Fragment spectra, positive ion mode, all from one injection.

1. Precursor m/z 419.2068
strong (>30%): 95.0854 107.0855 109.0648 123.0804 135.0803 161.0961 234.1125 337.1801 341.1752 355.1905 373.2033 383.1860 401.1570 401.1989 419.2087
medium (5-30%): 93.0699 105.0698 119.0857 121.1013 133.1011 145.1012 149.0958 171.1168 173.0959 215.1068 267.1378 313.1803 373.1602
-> Tentative composition C23H31O7+. Confidence 0.86. It comes off at 7.2 min.
Fragment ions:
- 93.0699 C7H9+
- 95.0854 C7H11+
- 105.0698 C8H9+
- 107.0855 C8H11+
- 109.0648 C7H9O+
- 119.0857 C9H11+
- 121.1013 C9H13+
- 123.0804 C8H11O+
- 133.1011 C10H13+
- 135.0803 C9H11O+
- 145.1012 C11H13+
- 149.0958 C10H13O+
- 161.0961 C11H13O+
- 171.1168 C13H15+
- 173.0959 C12H13O+
- 215.1068 C14H15O2+
- 267.1378 C18H19O2+ loss of C5H12O5
- 313.1803 C20H25O3+ loss of C3H6O4
- 337.1801 C22H25O3+ loss of CH6O4
- 341.1752 C21H25O4+ loss of C2H6O3
- 355.1905 C22H27O4+ loss of CH2O2 + H2O
- 383.1860 C23H27O5+ loss of 2 H2O
- 419.2087 C23H31O7+ (precursor)

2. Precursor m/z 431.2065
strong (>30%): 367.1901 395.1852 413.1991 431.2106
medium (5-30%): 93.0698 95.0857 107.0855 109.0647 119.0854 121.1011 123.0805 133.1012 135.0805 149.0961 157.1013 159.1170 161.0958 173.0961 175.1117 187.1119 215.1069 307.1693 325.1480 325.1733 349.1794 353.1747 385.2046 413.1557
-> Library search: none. No confident formula. Neutral losses: 2 H2O to 395.1852, CH2O2 + H2O to 367.1901. By mass alone: 159.1170 C12H15+, 157.1013 C12H13+, 149.0961 C10H13O+, 135.0805 C9H11O+, 133.1012 C10H13+, 123.0805 C8H11O+, 121.1011 C9H13+, 119.0854 C9H11+, 109.0647 C7H9O+, 107.0855 C8H11+, 95.0857 C7H11+, 93.0698 C7H9+. It comes off at 7.2 min.

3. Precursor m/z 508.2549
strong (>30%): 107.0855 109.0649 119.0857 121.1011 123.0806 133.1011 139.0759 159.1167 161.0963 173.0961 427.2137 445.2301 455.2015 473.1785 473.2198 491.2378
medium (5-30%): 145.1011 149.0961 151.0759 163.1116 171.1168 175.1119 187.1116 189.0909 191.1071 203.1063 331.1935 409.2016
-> The ion is C26H38NO9+. Confidence 1.00. It comes off at 7.3 min.
Fragment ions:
- 107.0855 C8H11+
- 109.0649 C7H9O+
- 119.0857 C9H11+
- 121.1011 C9H13+
- 123.0806 C8H11O+
- 133.1011 C10H13+
- 139.0759 C8H11O2+
- 145.1011 C11H13+
- 149.0961 C10H13O+
- 151.0759 C9H11O2+
- 159.1167 C12H15+
- 161.0963 C11H13O+
- 163.1116 C11H15O+
- 171.1168 C13H15+
- 173.0961 C12H13O+
- 175.1119 C12H15O+
- 187.1116 C13H15O+
- 189.0909 C12H13O2+
- 191.1071 C12H15O2+
- 203.1063 C13H15O2+
- 331.1935 C23H25NO+•
- 409.2016 C25H29O5+ loss of CH9NO4
- 445.2301 C21H35NO9+•

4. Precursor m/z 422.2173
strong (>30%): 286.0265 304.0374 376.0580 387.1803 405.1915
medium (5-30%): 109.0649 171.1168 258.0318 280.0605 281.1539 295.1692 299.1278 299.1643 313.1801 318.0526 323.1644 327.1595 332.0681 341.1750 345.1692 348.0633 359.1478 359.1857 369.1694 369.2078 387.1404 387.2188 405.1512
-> C22H32NO7+; most likely C22H28O7 as [M+NH4]+. No structure assigned. Some main peaks are unassigned, so the spectrum may be mixed. It comes off at 7.3 min.

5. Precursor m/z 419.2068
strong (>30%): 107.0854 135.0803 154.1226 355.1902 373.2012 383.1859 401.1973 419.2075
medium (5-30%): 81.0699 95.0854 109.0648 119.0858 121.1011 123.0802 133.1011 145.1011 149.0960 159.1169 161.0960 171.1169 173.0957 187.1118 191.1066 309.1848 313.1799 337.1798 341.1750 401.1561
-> The ion is C23H31O7+. Confidence 1.00. It comes off at 7.3 min.
Fragment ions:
- 81.0699 C6H9+
- 95.0854 C7H11+
- 107.0854 C8H11+
- 109.0648 C7H9O+
- 119.0858 C9H11+
- 121.1011 C9H13+
- 123.0802 C8H11O+
- 133.1011 C10H13+
- 135.0803 C9H11O+
- 145.1011 C11H13+
- 149.0960 C10H13O+
- 159.1169 C12H15+
- 161.0960 C11H13O+
- 171.1169 C13H15+
- 173.0957 C12H13O+
- 187.1118 C13H15O+
- 191.1066 C12H15O2+
- 309.1848 C21H25O2+ loss of C2H6O5
- 313.1799 C20H25O3+ loss of C3H6O4
- 337.1798 C22H25O3+ loss of CH6O4
- 341.1750 C21H25O4+ loss of C2H6O3
- 355.1902 C22H27O4+ loss of CH2O2 + H2O
- 373.2012 C22H29O5+ loss of CH2O2
- 383.1859 C23H27O5+ loss of 2 H2O
- 419.2075 C23H31O7+ (precursor)

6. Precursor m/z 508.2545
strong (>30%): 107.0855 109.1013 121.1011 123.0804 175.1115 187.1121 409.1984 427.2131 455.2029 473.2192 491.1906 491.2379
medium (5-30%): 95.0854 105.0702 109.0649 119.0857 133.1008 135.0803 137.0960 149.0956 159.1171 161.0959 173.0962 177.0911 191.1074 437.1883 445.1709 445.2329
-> C26H38NO9+; most likely C26H34O9 as [M+NH4]+. No structure assigned. Confidence 0.97. It comes off at 7.4 min.
Fragment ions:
- 95.0854 C7H11+
- 105.0702 C8H9+
- 107.0855 C8H11+
- 109.0649 C7H9O+
- 109.1013 C8H13+
- 119.0857 C9H11+
- 121.1011 C9H13+
- 123.0804 C8H11O+
- 133.1008 C10H13+
- 135.0803 C9H11O+
- 137.0960 C9H13O+
- 149.0956 C10H13O+
- 159.1171 C12H15+
- 161.0959 C11H13O+
- 173.0962 C12H13O+
- 175.1115 C12H15O+
- 177.0911 C11H13O2+
- 187.1121 C13H15O+
- 191.1074 C12H15O2+

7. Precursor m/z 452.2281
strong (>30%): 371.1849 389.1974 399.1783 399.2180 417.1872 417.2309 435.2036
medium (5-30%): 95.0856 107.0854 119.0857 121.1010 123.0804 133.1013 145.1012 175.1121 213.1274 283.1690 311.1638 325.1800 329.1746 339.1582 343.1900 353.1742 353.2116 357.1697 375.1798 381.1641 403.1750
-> C23H34NO8+; most likely C23H30O8 as [M+NH4]+. No structure assigned. Confidence 0.97. It comes off at 7.5 min.
Fragment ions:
- 95.0856 C7H11+
- 107.0854 C8H11+
- 119.0857 C9H11+
- 121.1010 C9H13+
- 123.0804 C8H11O+
- 133.1013 C10H13+
- 145.1012 C11H13+
- 175.1121 C12H15O+
- 213.1274 C15H17O+
- 283.1690 C19H23O2+ loss of C4H11NO6
- 311.1638 C20H23O3+ loss of C3H11NO5
- 325.1800 C21H25O3+ loss of C2H9NO5
- 329.1746 C20H25O4+ loss of C3H9NO4
- 339.1582 C21H23O4+ loss of C2H11NO4
- 343.1900 C21H27O4+ loss of C2H7NO4
- 353.1742 C22H25O4+ loss of CH9NO4
- 357.1697 C21H25O5+ loss of C2H9NO3
- 371.1849 C22H27O5+ loss of CH7NO3
- 375.1798 C21H27O6+ loss of C2H7NO2
- 403.1750 C22H27O7+ loss of CH7NO

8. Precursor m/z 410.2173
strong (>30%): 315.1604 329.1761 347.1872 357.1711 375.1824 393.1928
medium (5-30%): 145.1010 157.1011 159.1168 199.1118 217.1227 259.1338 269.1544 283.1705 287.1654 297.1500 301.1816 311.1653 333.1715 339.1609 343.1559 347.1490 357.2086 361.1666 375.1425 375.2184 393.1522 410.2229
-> The ion is C21H32NO7+. This scan alone may not settle the call. It comes off at 7.5 min.

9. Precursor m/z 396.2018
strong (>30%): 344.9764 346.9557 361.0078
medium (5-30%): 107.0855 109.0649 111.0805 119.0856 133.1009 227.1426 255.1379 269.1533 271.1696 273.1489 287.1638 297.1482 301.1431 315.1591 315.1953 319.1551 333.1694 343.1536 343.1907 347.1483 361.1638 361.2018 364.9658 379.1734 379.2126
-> C20H30NO7+; most likely C20H26O7 as [M+NH4]+. No structure assigned. Some main peaks are unassigned, so the spectrum may be mixed. It comes off at 7.5 min.

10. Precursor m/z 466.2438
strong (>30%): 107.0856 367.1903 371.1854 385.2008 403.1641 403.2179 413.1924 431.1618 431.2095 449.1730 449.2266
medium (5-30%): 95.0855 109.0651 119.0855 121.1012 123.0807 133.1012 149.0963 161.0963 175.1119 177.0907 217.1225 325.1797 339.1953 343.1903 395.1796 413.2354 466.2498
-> C24H36NO8+; most likely C24H32O8 as [M+NH4]+. No structure assigned. Confidence 0.93. It comes off at 7.6 min.
Fragment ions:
- 95.0855 C7H11+
- 107.0856 C8H11+
- 109.0651 C7H9O+
- 119.0855 C9H11+
- 121.1012 C9H13+
- 123.0807 C8H11O+
- 133.1012 C10H13+
- 149.0963 C10H13O+
- 161.0963 C11H13O+
- 175.1119 C12H15O+
- 177.0907 C11H13O2+
- 217.1225 C14H17O2+
- 325.1797 C21H25O3+ loss of C3H11NO5
- 339.1953 C22H27O3+ loss of C2H9NO5
- 343.1903 C21H27O4+ loss of C3H9NO4
- 367.1903 C23H27O4+ loss of CH9NO4
- 371.1854 C22H27O5+ loss of C2H9NO3
- 385.2008 C23H29O5+ loss of CH7NO3

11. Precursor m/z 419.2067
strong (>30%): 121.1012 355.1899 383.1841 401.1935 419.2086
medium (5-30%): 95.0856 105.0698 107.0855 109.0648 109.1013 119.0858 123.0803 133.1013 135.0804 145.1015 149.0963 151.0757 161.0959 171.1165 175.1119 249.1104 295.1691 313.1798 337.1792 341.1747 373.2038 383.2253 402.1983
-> C23H31O7+; most likely C23H30O7 as [M+H]+. No structure assigned. Confidence 0.78. It comes off at 7.6 min.
Fragment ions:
- 95.0856 C7H11+
- 105.0698 C8H9+
- 107.0855 C8H11+
- 109.0648 C7H9O+
- 109.1013 C8H13+
- 119.0858 C9H11+
- 121.1012 C9H13+
- 123.0803 C8H11O+
- 133.1013 C10H13+
- 135.0804 C9H11O+
- 145.1015 C11H13+
- 149.0963 C10H13O+
- 151.0757 C9H11O2+
- 161.0959 C11H13O+
- 171.1165 C13H15+
- 175.1119 C12H15O+
- 295.1691 C20H23O2+ loss of C3H8O5
- 313.1798 C20H25O3+ loss of C3H6O4
- 337.1792 C22H25O3+ loss of CH6O4
- 341.1747 C21H25O4+ loss of C2H6O3
- 355.1899 C22H27O4+ loss of CH2O2 + H2O
- 383.1841 C23H27O5+ loss of 2 H2O
- 419.2086 C23H31O7+ (precursor)

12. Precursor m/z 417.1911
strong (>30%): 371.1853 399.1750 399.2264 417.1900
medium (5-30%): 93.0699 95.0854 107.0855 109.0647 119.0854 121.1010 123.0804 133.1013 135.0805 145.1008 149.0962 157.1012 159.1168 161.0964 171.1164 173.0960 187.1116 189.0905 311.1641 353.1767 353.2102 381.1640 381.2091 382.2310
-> Tentative composition C23H29O7+. Confidence 0.58. It comes off at 7.6 min.
Fragment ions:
- 93.0699 C7H9+
- 95.0854 C7H11+
- 107.0855 C8H11+
- 109.0647 C7H9O+
- 119.0854 C9H11+
- 121.1010 C9H13+
- 123.0804 C8H11O+
- 133.1013 C10H13+
- 135.0805 C9H11O+
- 145.1008 C11H13+
- 149.0962 C10H13O+
- 157.1012 C12H13+
- 159.1168 C12H15+
- 161.0964 C11H13O+
- 171.1164 C13H15+
- 173.0960 C12H13O+
- 187.1116 C13H15O+
- 189.0905 C12H13O2+
- 311.1641 C20H23O3+ loss of C3H6O4
- 371.1853 C22H27O5+ loss of CH2O2
- 417.1900 C23H29O7+ (precursor)

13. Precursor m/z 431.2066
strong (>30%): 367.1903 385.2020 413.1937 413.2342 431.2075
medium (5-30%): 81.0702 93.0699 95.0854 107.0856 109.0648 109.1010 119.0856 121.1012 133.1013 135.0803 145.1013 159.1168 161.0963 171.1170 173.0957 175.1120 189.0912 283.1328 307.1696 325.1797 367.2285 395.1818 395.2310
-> C24H31O7+; most likely C24H30O7 as [M+H]+. No structure assigned. Confidence 0.90. It comes off at 7.7 min.
Ranked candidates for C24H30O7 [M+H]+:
- Terretonin C, C=C1CC2(O)C3(C)CCC(=O)C(C)(C)C3=C(O)C(=O)C2(C)C2C(=O)OC(C)C(=O)C12C 0.39
- CC1OC2OC(=O)C3(C)CC4=C(CO)C5=C(CCC4(C)C(C1=O)C23)C(C)(C)OC(=O)C5 0.07
- CC1OC2OC(=O)C3(C)CC4C(C)C5=C(CC(=O)C4(C)C(C1=O)C23)C(C)(C)OC(=O)C5 (in silico) 0.03
- C=C1CC2C3(C)C(=C(O)C(=O)C2(C)C2C(=O)OC(C)C(=O)C12C)C(C)(C)C(=O)CC3O (in silico) 0.03
- not listed 0.48
Fragment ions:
- 81.0702 C6H9+
- 93.0699 C7H9+
- 95.0854 C7H11+
- 107.0856 C8H11+
- 109.0648 C7H9O+
- 109.1010 C8H13+
- 119.0856 C9H11+
- 121.1012 C9H13+
- 133.1013 C10H13+
- 135.0803 C9H11O+
- 145.1013 C11H13+
- 159.1168 C12H15+
- 161.0963 C11H13O+
- 171.1170 C13H15+
- 173.0957 C12H13O+
- 175.1120 C12H15O+
- 189.0912 C12H13O2+
- 283.1328 C18H19O3+ loss of C6H12O4
- 307.1696 C21H23O2+ loss of C3H8O5
- 325.1797 C21H25O3+ loss of C3H6O4
- 367.1903 C23H27O4+ loss of CH2O2 + H2O
- 385.2020 C23H29O5+ loss of CH2O2
- 431.2075 C24H31O7+ (precursor)

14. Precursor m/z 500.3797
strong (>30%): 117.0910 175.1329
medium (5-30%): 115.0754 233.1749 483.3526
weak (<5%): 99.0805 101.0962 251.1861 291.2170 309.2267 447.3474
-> Likely PPG (8), CC(O)COC(C)COC(C)COC(C)COC(C)COC(C)COC(C)COC(C)CO (C24H50O9, [M+NH4]+). Likely class: Organooxygen compounds. Confidence 0.77. It comes off at 7.7 min.
Ranked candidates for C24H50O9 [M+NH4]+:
- PPG (8), CC(O)COC(C)COC(C)COC(C)COC(C)COC(C)COC(C)COC(C)CO 0.77
- OCCCOCCCOCCCOCCCOCCCOCCCOCCCOCCCO 0.05
- CC(O)COC(C)COC(C)COC(C)COCC(C)OCC(C)OCC(C)OCC(C)O 0.04
- not listed 0.14
Fragment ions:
- 99.0805 C6H11O+
- 115.0754 C6H11O2+
- 117.0910 C6H13O2+
- 175.1329 C9H19O3+
- 233.1749 C12H25O4+
- 483.3526 C24H51O9+ loss of NH3

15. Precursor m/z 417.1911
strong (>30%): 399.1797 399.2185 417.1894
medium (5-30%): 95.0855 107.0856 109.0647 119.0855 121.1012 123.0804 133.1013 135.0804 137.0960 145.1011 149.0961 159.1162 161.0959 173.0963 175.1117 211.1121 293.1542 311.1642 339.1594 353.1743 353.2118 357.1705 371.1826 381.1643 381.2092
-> Tentative composition C23H29O7+. Confidence 0.79. It comes off at 7.8 min.
Fragment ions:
- 95.0855 C7H11+
- 107.0856 C8H11+
- 109.0647 C7H9O+
- 119.0855 C9H11+
- 121.1012 C9H13+
- 123.0804 C8H11O+
- 133.1013 C10H13+
- 135.0804 C9H11O+
- 137.0960 C9H13O+
- 145.1011 C11H13+
- 149.0961 C10H13O+
- 159.1162 C12H15+
- 161.0959 C11H13O+
- 173.0963 C12H13O+
- 175.1117 C12H15O+
- 211.1121 C15H15O+
- 293.1542 C20H21O2+ loss of C3H8O5
- 311.1642 C20H23O3+ loss of C3H6O4
- 339.1594 C21H23O4+ loss of C2H6O3
- 353.1743 C22H25O4+ loss of CH2O2 + H2O
- 357.1705 C21H25O5+ loss of C2H4O2
- 399.1797 C23H27O6+ loss of H2O
- 417.1894 C23H29O7+ (precursor)

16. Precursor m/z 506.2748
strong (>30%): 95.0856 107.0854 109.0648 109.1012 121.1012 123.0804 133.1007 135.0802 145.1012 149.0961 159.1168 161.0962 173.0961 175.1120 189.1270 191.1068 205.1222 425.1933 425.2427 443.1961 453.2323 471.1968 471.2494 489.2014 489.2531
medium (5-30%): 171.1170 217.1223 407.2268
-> Tentative composition C27H40NO8+. Another ion of the same compound would help confirm this. Confidence 0.80. It comes off at 7.8 min.
Fragment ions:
- 95.0856 C7H11+
- 107.0854 C8H11+
- 109.0648 C7H9O+
- 109.1012 C8H13+
- 121.1012 C9H13+
- 123.0804 C8H11O+
- 133.1007 C10H13+
- 135.0802 C9H11O+
- 145.1012 C11H13+
- 149.0961 C10H13O+
- 159.1168 C12H15+
- 161.0962 C11H13O+
- 171.1170 C13H15+
- 173.0961 C12H13O+
- 175.1120 C12H15O+
- 189.1270 C13H17O+
- 191.1068 C12H15O2+
- 205.1222 C13H17O2+
- 217.1223 C14H17O2+

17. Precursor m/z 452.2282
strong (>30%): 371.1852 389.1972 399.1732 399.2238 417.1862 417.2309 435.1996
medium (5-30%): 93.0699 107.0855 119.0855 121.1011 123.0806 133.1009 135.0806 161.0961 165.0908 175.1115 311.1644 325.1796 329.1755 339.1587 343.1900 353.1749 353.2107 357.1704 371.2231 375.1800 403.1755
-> The ion is C23H34NO8+. Confidence 1.00. It comes off at 7.8 min.
Fragment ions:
- 93.0699 C7H9+
- 107.0855 C8H11+
- 119.0855 C9H11+
- 121.1011 C9H13+
- 123.0806 C8H11O+
- 133.1009 C10H13+
- 135.0806 C9H11O+
- 161.0961 C11H13O+
- 165.0908 C10H13O2+
- 175.1115 C12H15O+
- 311.1644 C20H23O3+ loss of C3H11NO5
- 325.1796 C21H25O3+ loss of C2H9NO5
- 329.1755 C20H25O4+ loss of C3H9NO4
- 339.1587 C21H23O4+ loss of C2H11NO4
- 343.1900 C21H27O4+ loss of C2H7NO4
- 353.1749 C22H25O4+ loss of CH9NO4
- 357.1704 C21H25O5+ loss of C2H9NO3
- 371.1852 C22H27O5+ loss of CH7NO3
- 375.1800 C21H27O6+ loss of C2H7NO2
- 399.2238 C20H33NO7+•
- 403.1755 C22H27O7+ loss of CH7NO

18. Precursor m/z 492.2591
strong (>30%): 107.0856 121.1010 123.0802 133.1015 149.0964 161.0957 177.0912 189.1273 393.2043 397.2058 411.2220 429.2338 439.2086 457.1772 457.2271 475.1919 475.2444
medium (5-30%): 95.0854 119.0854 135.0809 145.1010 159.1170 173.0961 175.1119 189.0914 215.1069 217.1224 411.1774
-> C26H38NO8+; most likely C26H34O8 as [M+NH4]+. No structure assigned. Confidence 0.91. It comes off at 7.8 min.
Fragment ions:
- 95.0854 C7H11+
- 107.0856 C8H11+
- 119.0854 C9H11+
- 121.1010 C9H13+
- 123.0802 C8H11O+
- 133.1015 C10H13+
- 135.0809 C9H11O+
- 145.1010 C11H13+
- 149.0964 C10H13O+
- 159.1170 C12H15+
- 161.0957 C11H13O+
- 173.0961 C12H13O+
- 175.1119 C12H15O+
- 177.0912 C11H13O2+
- 189.0914 C12H13O2+
- 189.1273 C13H17O+
- 215.1069 C14H15O2+
- 217.1224 C14H17O2+

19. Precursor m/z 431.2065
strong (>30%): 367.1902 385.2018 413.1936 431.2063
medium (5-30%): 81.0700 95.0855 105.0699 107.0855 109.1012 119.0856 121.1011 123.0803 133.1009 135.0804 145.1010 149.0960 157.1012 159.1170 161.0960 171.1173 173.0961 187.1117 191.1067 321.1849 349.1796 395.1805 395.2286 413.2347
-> C24H31O7+; most likely C24H30O7 as [M+H]+. No structure assigned. Confidence 0.84. It comes off at 7.8 min.
Ranked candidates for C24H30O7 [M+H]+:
- Terretonin C, C=C1CC2(O)C3(C)CCC(=O)C(C)(C)C3=C(O)C(=O)C2(C)C2C(=O)OC(C)C(=O)C12C 0.19
- not listed 0.81
Fragment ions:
- 81.0700 C6H9+
- 95.0855 C7H11+
- 105.0699 C8H9+
- 107.0855 C8H11+
- 109.1012 C8H13+
- 119.0856 C9H11+
- 121.1011 C9H13+
- 123.0803 C8H11O+
- 133.1009 C10H13+
- 135.0804 C9H11O+
- 145.1010 C11H13+
- 149.0960 C10H13O+
- 157.1012 C12H13+
- 159.1170 C12H15+
- 161.0960 C11H13O+
- 171.1173 C13H15+
- 173.0961 C12H13O+
- 187.1117 C13H15O+
- 191.1067 C12H15O2+
- 321.1849 C22H25O2+ loss of C2H6O5
- 349.1796 C23H25O3+ loss of CH6O4
- 367.1902 C23H27O4+ loss of CH2O2 + H2O
- 385.2018 C23H29O5+ loss of CH2O2
- 431.2063 C24H31O7+ (precursor)

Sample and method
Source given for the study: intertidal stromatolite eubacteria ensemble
Acquired on: Q Exactive
Preparation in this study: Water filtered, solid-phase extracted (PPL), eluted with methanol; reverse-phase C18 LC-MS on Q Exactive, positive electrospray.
Extract: methanol (100%)
Setting: stromatolite barrage pool
Method: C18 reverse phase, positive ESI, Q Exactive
Material: pool water (dissolved organic matter)
Site: S1
Study: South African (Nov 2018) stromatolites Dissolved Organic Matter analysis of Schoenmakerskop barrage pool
